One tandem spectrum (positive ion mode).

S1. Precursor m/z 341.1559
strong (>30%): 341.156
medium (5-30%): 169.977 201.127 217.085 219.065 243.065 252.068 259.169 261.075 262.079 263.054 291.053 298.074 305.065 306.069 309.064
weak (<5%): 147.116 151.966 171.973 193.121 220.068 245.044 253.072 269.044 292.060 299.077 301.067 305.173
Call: Composition C15H26NaO7+; not identified further. This scan alone may not settle the call. tR 212 s.

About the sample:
Species: Alternaria
Acquired on: Q Exactive
Preparation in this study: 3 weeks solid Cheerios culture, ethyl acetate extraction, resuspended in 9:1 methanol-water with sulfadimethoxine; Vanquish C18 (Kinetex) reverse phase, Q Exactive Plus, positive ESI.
Time: 3 weeks
Material: fungal culture extract
Extract: ethyl acetate
Method: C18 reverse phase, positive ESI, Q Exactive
Project: Chemical and Genetic Fungal Diversity
Repository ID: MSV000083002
